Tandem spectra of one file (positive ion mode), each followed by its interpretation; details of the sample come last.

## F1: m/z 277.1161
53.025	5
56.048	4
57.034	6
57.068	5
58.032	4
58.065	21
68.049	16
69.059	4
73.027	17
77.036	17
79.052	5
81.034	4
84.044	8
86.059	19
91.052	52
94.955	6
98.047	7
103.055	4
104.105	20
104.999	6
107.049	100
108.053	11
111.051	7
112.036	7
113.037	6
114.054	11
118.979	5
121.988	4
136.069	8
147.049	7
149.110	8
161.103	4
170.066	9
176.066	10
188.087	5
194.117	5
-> Best ion formula, uncertain: C14H17N2O4+. Retention 0.8 min.
Peak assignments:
- m/z 57.034 C3H5O+
- m/z 58.065 C3H8N+
- m/z 68.049 C4H6N+
- m/z 73.027 C3H5O2+
- m/z 84.044 C4H6NO+ (C10H11NO3 lost)
- m/z 86.059 C4H8NO+ (C10H9NO3 lost)
- m/z 91.052 C7H7+ (C7H10N2O4 lost)
- m/z 103.055 C8H7+ (C6H10N2O4 lost)
- m/z 107.049 C7H7O+ (C7H10N2O3 lost)
- m/z 113.037 C9H5+ (C5H12N2O4 lost)
- m/z 114.054 C5H8NO2+ (C9H9NO2 lost)
- m/z 194.117 C11H16NO2+ (C3HNO2 lost)
Possible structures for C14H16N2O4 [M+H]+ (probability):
- cyclo(3-Hydroxy-Pro-Tyr), O=C1NC(Cc2ccc(O)cc2)C(=O)N2CC(O)CC12 38%
- none of these 62%

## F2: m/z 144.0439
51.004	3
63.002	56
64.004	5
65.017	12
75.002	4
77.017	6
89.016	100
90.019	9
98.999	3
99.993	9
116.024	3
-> Best ion formula, uncertain: C9H6NO+. This scan alone may not settle the call. Much of the strong signal is not assigned to this ion. Retention 1.0 min.

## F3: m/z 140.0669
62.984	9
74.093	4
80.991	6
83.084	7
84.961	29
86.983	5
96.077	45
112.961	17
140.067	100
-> Best ion formula, uncertain: C5H11NNaO2+. This scan alone may not settle the call. Retention 0.3 min.

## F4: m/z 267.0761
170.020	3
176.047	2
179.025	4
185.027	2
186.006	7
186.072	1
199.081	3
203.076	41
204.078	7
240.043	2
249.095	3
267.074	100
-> Best ion formula, uncertain: C10H16N2NaO3S+. This scan alone may not settle the call. Retention 0.5 min.
Peak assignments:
- m/z 185.027 C8H9O3S+ (C2H7N2Na lost)
- m/z 203.076 C9H12N2NaO2+ (CH4OS lost)
- m/z 267.074 precursor
Possible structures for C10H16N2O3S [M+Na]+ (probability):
- Cyclo(L-Pro-OMet), C[S+]([O-])CCC1NC(=O)C2CCCN2C1=O 26%
- none of these 74%

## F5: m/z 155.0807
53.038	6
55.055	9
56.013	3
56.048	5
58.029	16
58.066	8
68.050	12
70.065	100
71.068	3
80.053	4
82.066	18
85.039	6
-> Ion C7H11N2O2+, likely [M+H]+ of C7H10N2O2; structure open. Class: Carboxylic acids and derivatives. This scan alone may not settle the call. Retention 0.4 min.
Peak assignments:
- m/z 53.038 C4H5+ (C3H6N2O2 lost)
- m/z 55.055 C4H7+ (C3H4N2O2 lost)
- m/z 56.048 C3H6N+ (C4H5NO2 lost)
- m/z 58.029 C2H4NO+ (C5H7NO lost)
- m/z 58.066 C3H8N+ (C4H3NO2 lost)
- m/z 68.050 C4H6N+ (C3H5NO2 lost)
- m/z 70.065 C4H8N+ (C3H3NO2 lost)
- m/z 82.066 C5H8N+ (C2H3NO2 lost)
- m/z 85.039 C3H5N2O+ (C4H6O lost)
Possible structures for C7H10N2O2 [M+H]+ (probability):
- Cyclo-prolylglycine, O=C1NCC(=O)N2CCCC12 35%
- 3-prop-2-enylpiperazine-2,5-dione, C=CCC1NC(=O)CNC1=O 13%
- 3-propan-2-ylidenepiperazine-2,5-dione, CC(C)=C1NC(=O)CNC1=O 6%
- 6,7,8,8a-tetrahydro-4H-pyrrolo[1,2-a]pyrazine-1,3-dione, O=C1CN2CCCC2C(=O)N1 3%
- none of these 43%

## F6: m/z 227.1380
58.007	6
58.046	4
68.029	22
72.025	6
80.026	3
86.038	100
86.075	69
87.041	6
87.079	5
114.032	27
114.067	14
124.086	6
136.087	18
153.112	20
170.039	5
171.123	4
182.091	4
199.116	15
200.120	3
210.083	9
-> The ion is C11H19N2O3+. This scan alone may not settle the call. Much of the strong signal is not assigned to this ion. Retention 0.9 min.

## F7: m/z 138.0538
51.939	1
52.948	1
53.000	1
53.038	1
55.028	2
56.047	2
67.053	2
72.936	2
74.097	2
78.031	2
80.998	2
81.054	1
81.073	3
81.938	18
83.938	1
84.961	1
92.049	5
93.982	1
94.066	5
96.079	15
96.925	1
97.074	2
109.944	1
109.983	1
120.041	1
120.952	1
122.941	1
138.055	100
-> Best ion formula, uncertain: C7H8NO2+. Retention 0.1 min.

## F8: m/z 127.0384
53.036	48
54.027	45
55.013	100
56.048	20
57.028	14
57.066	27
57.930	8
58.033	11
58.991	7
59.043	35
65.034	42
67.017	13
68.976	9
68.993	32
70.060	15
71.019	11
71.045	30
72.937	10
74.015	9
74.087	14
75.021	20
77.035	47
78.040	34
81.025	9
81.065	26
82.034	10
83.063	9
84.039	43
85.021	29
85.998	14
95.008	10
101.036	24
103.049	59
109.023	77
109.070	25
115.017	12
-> Mass differences fit C2H4O2 to 67.017. Retention 0.9 min.

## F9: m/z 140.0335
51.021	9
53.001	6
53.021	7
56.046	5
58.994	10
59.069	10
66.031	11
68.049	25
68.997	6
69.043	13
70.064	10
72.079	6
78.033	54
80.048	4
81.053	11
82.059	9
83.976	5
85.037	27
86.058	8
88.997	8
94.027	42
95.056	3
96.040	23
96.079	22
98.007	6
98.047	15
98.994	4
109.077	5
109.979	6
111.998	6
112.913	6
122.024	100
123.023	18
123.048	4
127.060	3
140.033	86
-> Ion C6H6NO3+, likely [M+H]+ of C6H5NO3; structure open. Retention 0.6 min.

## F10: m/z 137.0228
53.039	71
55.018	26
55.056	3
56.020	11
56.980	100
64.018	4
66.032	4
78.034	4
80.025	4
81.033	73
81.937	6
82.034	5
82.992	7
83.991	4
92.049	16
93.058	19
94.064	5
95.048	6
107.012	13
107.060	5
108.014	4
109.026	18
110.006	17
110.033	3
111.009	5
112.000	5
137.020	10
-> The ion is C7H5O3+. Retention 0.7 min.
Peak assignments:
- m/z 53.039 C4H5+ (C3O3 lost)
- m/z 55.018 C3H3O+ (C4H2O2 lost)
- m/z 81.033 C5H5O+ (C2O2 lost)
- m/z 109.026 C6H5O2+ (CO lost)

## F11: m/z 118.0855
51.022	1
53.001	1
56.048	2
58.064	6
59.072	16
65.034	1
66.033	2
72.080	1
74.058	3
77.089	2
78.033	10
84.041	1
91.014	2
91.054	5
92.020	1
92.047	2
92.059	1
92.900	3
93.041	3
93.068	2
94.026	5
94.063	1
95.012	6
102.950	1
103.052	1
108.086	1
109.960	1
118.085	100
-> The ion is C5H12NO2+. Retention 0.6 min.

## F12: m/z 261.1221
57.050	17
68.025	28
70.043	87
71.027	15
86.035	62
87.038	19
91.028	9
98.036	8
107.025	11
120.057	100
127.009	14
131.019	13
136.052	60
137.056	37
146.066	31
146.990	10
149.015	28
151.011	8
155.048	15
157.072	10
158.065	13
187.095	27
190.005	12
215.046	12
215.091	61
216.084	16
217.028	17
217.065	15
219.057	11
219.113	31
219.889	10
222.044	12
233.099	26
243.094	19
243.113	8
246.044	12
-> The ion is C14H17N2O3+. This scan alone may not settle the call. Retention 1.0 min.

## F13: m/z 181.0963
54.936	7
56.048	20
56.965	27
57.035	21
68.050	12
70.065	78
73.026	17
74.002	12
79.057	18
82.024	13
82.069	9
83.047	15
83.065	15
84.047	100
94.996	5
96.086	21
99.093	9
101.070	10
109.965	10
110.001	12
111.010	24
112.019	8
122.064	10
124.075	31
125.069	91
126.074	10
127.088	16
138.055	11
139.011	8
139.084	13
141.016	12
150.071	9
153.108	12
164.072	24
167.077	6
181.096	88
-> Best ion formula, uncertain: C9H13N2O2+. Much of the strong signal is not assigned to this ion. Retention 0.4 min.

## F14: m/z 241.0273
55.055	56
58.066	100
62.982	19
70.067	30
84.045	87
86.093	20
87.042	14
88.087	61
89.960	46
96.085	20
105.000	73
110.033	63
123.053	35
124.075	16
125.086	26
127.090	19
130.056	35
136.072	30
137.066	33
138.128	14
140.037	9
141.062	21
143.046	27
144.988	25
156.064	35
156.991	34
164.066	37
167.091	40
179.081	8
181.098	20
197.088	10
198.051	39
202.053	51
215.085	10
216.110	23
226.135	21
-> By mass alone: 84.045 C4H6NO+, 55.055 C4H7+. Often a marker: 84.045 (glutamate or glutamine fragment); isomers are possible. Tentative formulas, best first: C9H9N2O4S+ 0.11. Retention 0.4 min.

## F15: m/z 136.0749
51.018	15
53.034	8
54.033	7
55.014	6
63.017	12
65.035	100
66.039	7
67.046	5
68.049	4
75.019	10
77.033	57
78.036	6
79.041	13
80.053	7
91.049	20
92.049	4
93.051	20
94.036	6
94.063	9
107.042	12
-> The ion is C8H10NO+. This scan alone may not settle the call. Much of the strong signal is not assigned to this ion. Retention 0.9 min.

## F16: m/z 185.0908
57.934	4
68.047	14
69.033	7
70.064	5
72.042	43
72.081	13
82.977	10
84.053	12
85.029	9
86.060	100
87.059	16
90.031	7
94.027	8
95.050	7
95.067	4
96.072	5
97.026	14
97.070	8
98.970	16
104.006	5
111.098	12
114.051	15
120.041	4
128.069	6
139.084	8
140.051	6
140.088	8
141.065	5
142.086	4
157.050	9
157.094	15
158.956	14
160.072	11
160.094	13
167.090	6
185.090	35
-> Ion C8H13N2O3+, likely [M+H]+ of C8H12N2O3; structure open. Retention 0.5 min.

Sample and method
Species: Antarctic bacteria
Mass spectrometer: Agilent QTOF
Treatment: untreated control
Medium: YEME
Dataset: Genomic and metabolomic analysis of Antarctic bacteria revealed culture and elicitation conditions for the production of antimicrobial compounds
